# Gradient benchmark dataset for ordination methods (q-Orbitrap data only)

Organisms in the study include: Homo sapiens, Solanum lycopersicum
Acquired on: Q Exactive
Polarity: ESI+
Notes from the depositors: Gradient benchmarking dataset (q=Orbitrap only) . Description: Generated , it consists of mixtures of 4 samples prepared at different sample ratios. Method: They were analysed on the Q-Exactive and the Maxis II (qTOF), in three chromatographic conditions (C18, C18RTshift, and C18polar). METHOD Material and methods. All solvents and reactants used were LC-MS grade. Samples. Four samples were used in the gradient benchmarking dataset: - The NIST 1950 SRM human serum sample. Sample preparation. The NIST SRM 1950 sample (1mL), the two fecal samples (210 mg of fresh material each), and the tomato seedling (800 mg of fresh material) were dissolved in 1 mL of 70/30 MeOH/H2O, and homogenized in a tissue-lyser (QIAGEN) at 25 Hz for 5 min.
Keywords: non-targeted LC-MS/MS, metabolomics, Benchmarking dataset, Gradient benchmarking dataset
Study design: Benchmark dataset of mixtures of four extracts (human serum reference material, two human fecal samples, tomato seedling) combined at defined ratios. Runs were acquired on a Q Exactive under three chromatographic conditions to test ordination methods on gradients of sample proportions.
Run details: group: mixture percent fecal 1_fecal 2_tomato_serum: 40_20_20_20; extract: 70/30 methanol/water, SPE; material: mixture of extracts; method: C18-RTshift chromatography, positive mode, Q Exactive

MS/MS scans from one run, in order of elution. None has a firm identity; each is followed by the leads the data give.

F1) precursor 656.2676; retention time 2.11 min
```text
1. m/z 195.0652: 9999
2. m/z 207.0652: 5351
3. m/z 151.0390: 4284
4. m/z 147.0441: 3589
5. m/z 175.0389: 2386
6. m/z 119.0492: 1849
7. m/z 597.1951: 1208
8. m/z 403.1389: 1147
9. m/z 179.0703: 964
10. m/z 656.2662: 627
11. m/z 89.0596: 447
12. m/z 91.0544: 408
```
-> Neutral losses: C3H9N to 597.1951. Ranked ion formulas (unconfirmed): C32H43NNaO12+ (score 0.21, explains 95%).

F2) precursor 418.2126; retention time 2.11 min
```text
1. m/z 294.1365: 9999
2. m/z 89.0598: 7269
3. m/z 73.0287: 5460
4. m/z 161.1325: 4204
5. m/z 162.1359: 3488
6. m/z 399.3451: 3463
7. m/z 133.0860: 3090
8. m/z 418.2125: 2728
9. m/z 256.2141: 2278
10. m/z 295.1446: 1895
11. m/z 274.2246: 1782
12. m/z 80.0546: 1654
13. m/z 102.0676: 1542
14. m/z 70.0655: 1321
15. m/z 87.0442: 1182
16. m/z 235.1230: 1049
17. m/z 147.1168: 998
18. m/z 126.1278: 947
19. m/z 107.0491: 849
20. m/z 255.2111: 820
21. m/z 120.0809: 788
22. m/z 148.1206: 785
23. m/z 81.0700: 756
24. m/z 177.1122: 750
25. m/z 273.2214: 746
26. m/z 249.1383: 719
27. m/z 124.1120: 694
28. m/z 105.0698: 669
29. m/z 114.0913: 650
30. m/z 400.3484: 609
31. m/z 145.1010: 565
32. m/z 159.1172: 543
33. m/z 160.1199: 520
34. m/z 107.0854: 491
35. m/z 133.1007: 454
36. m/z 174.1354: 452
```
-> Low-mass fragments fit 161.1325 C12H17+, 159.1172 C12H15+, 147.1168 C11H15+, 145.1010 C11H13+, 126.1278 C8H16N+, 124.1120 C8H14N+, 120.0809 C8H10N+, 114.0913 C6H12NO+, 107.0491 C7H7O+, 105.0698 C8H9+, 89.0598 C4H9O2+, 87.0442 C4H7O2+, 81.0700 C6H9+, 73.0287 C3H5O2+, 70.0655 C4H8N+. Often a marker: 89.0598 (polyethylene glycol unit); isomers are possible.

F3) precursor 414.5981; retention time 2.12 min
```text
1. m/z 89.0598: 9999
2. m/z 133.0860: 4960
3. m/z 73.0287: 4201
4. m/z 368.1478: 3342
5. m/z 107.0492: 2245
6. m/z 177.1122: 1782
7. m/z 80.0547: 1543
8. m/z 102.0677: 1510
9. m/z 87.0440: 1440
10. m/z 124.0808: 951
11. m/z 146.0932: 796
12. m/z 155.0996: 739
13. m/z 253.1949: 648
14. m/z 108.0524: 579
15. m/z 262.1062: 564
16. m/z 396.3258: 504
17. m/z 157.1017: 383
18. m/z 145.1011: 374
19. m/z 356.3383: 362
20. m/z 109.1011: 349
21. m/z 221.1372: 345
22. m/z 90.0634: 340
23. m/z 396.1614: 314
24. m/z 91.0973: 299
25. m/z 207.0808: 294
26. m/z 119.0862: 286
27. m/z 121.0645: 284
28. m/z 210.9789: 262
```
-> Low-mass fragments fit 107.0492 C7H7O+, 89.0598 C4H9O2+, 87.0440 C4H7O2+, 73.0287 C3H5O2+. Often a marker: 89.0598 (polyethylene glycol unit); isomers are possible.

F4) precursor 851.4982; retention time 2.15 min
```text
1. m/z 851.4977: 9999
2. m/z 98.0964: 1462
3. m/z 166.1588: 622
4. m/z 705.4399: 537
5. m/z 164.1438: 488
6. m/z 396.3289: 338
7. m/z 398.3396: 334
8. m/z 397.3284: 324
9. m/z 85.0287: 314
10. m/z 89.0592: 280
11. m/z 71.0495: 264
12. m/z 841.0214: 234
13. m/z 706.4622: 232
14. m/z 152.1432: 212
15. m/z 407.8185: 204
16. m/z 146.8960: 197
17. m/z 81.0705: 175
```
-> Neutral losses: C6H10O4 to 705.4399. Low-mass fragments fit 166.1588 C11H20N+, 164.1438 C11H18N+, 152.1432 C10H18N+, 98.0964 C6H12N+, 89.0592 C4H9O2+, 85.0287 C4H5O2+, 71.0495 C4H7O+. Often a marker: 89.0592 (polyethylene glycol unit); isomers are possible.

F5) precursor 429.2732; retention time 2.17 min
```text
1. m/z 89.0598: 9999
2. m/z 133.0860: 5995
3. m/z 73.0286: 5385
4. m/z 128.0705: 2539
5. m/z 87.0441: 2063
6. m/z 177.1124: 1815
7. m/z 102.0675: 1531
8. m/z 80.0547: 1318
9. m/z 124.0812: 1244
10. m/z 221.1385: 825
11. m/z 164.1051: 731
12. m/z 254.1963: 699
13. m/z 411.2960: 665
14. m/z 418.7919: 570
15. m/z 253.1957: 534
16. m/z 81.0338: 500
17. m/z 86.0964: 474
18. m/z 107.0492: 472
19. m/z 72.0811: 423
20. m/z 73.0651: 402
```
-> Low-mass fragments fit 128.0705 C6H10NO2+, 89.0598 C4H9O2+, 87.0441 C4H7O2+, 81.0338 C5H5O+, 73.0286 C3H5O2+. Often a marker: 89.0598 (polyethylene glycol unit); isomers are possible.

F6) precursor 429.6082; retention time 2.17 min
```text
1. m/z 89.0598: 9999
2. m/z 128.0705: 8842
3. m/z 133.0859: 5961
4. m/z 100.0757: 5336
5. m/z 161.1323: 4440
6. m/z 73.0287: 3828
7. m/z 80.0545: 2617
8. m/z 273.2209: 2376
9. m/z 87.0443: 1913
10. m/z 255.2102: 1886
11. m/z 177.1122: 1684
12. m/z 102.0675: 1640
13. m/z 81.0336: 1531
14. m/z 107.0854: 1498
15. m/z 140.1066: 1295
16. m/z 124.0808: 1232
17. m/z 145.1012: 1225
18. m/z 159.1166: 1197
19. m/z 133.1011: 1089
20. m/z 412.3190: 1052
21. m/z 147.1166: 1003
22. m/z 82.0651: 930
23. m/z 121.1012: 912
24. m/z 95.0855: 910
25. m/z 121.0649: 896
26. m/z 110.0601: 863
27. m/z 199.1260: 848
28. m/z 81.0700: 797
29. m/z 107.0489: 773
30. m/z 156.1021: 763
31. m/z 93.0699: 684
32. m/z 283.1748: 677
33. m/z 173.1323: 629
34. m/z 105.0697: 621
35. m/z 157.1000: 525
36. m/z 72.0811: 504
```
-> Low-mass fragments fit 173.1323 C13H17+, 161.1323 C12H17+, 159.1166 C12H15+, 156.1021 C8H14NO2+, 147.1166 C11H15+, 145.1012 C11H13+, 140.1066 C8H14NO+, 128.0705 C6H10NO2+, 121.0649 C8H9O+, 110.0601 C6H8NO+, 107.0854 C8H11+, 107.0489 C7H7O+, 105.0697 C8H9+, 100.0757 C5H10NO+, 95.0855 C7H11+, 93.0699 C7H9+, 89.0598 C4H9O2+, 87.0443 C4H7O2+, 82.0651 C5H8N+, 81.0700 C6H9+, 81.0336 C5H5O+, 73.0287 C3H5O2+, 72.0811 C4H10N+. Often a marker: 89.0598 (polyethylene glycol unit); isomers are possible.

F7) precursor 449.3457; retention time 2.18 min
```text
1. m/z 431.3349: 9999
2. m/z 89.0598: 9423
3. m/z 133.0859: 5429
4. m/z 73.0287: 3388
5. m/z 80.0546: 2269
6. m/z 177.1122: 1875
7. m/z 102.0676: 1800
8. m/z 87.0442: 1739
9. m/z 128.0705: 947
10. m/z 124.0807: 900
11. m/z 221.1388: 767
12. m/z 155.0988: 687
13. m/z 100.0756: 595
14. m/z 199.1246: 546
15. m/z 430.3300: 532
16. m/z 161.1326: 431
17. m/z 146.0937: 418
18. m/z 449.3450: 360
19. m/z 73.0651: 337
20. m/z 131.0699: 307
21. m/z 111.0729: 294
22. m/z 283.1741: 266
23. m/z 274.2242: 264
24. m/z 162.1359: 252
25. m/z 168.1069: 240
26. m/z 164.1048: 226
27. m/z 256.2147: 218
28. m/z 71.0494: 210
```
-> Tentative composition C27H46NO4+. The selected precursor is its M+1 isotope peak. (p = 0.78)

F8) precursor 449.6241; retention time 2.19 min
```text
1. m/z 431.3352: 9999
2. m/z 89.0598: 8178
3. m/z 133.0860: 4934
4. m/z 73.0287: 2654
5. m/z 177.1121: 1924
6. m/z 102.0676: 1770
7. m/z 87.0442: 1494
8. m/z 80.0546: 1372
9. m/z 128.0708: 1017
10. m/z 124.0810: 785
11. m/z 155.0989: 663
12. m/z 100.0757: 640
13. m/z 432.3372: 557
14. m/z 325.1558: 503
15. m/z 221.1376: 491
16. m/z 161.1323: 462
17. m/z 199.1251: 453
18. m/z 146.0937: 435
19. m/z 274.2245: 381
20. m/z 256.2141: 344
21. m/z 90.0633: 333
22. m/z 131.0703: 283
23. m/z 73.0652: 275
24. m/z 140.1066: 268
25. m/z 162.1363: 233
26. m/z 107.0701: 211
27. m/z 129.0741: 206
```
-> Low-mass fragments fit 128.0708 C6H10NO2+, 100.0757 C5H10NO+, 89.0598 C4H9O2+, 87.0442 C4H7O2+, 73.0287 C3H5O2+. Often a marker: 89.0598 (polyethylene glycol unit); isomers are possible.

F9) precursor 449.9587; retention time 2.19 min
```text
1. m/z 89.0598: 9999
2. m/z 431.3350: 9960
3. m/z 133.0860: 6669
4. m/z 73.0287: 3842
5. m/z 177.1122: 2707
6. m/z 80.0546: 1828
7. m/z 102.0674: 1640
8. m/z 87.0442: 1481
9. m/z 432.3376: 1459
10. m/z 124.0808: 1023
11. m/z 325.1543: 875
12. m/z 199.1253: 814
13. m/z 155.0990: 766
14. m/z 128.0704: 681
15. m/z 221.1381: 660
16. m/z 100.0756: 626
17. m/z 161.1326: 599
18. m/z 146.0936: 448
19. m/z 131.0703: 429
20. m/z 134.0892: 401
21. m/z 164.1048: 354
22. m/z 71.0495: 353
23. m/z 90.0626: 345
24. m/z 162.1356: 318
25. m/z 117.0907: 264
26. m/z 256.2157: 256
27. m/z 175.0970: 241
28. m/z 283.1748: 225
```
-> Low-mass fragments fit 161.1326 C12H17+, 128.0704 C6H10NO2+, 100.0756 C5H10NO+, 89.0598 C4H9O2+, 87.0442 C4H7O2+, 73.0287 C3H5O2+. Often a marker: 89.0598 (polyethylene glycol unit); isomers are possible.

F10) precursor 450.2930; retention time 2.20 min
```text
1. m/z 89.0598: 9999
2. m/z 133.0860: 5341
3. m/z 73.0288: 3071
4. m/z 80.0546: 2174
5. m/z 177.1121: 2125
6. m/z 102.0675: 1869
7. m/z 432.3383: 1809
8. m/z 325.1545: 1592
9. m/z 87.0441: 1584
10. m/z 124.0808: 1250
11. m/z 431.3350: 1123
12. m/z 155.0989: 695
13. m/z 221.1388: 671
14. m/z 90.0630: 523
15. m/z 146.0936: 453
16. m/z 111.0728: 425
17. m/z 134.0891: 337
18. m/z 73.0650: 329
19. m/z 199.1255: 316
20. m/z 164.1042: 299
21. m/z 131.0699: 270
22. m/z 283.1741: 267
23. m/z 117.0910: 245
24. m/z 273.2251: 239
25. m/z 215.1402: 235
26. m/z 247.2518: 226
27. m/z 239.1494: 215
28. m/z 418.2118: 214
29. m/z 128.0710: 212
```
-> Low-mass fragments fit 89.0598 C4H9O2+, 87.0441 C4H7O2+, 73.0288 C3H5O2+. Often a marker: 89.0598 (polyethylene glycol unit); isomers are possible.

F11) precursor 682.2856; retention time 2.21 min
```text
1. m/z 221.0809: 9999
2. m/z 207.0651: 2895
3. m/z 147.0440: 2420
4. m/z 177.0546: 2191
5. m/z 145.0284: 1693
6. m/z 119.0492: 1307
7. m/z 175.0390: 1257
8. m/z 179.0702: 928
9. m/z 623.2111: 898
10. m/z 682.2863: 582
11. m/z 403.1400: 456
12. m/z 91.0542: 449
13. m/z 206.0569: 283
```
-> Ranked ion formulas (unconfirmed): C36H44NO12+ (score 0.29, explains 100%).

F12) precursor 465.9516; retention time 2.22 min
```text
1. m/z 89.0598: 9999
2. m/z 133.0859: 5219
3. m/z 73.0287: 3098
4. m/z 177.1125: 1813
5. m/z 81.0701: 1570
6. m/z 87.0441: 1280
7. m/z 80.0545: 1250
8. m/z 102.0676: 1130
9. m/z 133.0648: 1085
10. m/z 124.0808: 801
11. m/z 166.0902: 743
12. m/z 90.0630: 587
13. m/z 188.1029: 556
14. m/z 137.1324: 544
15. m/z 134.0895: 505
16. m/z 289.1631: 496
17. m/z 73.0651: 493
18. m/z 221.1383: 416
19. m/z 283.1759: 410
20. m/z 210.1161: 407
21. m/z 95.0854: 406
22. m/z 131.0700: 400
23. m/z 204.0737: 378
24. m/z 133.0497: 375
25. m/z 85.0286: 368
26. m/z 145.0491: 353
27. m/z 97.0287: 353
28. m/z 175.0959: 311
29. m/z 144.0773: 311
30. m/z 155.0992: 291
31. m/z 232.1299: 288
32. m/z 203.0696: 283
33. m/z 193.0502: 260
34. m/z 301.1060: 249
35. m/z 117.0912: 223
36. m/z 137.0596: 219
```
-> Low-mass fragments fit 137.1324 C10H17+, 89.0598 C4H9O2+, 87.0441 C4H7O2+, 81.0701 C6H9+, 73.0287 C3H5O2+. Often a marker: 89.0598 (polyethylene glycol unit); isomers are possible.

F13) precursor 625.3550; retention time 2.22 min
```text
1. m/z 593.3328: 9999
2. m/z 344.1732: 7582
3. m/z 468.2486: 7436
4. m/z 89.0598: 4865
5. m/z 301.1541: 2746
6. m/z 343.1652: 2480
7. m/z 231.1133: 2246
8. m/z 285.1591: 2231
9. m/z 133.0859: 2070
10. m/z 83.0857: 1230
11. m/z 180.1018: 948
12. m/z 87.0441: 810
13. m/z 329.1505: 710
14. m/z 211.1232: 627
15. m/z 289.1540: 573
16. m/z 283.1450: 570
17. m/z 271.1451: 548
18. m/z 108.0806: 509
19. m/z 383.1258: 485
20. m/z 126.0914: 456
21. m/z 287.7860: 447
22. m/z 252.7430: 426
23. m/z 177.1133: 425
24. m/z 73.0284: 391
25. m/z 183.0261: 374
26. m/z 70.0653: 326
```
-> Low-mass fragments fit 108.0806 C7H10N+, 89.0598 C4H9O2+, 87.0441 C4H7O2+, 83.0857 C6H11+. Often a marker: 89.0598 (polyethylene glycol unit); isomers are possible.

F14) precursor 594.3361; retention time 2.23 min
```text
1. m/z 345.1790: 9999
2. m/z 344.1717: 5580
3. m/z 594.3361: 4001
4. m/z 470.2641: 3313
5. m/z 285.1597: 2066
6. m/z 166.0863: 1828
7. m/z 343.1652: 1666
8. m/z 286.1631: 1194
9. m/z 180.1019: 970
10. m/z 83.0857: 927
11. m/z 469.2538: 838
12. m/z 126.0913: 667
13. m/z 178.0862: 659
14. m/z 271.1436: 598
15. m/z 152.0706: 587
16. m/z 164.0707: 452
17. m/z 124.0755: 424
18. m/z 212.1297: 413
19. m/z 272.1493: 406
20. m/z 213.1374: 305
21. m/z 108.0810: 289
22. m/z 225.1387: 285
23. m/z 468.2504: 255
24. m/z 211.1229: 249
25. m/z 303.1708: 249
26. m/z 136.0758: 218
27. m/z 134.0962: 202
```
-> Tentative composition C33H45N4O6+. The selected precursor is its M+1 isotope peak.

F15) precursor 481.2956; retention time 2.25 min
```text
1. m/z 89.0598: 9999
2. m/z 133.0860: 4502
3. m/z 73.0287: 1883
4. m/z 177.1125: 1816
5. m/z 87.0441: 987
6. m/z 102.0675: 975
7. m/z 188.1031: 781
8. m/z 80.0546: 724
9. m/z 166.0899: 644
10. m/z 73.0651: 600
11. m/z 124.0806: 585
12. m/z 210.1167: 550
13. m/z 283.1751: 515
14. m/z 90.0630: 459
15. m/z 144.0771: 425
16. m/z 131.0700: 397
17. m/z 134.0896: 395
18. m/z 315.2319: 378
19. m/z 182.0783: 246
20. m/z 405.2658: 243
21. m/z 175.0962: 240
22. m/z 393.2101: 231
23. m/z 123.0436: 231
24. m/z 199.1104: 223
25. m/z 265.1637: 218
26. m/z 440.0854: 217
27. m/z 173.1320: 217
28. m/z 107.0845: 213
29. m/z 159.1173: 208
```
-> Low-mass fragments fit 89.0598 C4H9O2+, 87.0441 C4H7O2+, 73.0651 C4H9O+, 73.0287 C3H5O2+. Often a marker: 89.0598 (polyethylene glycol unit); isomers are possible.
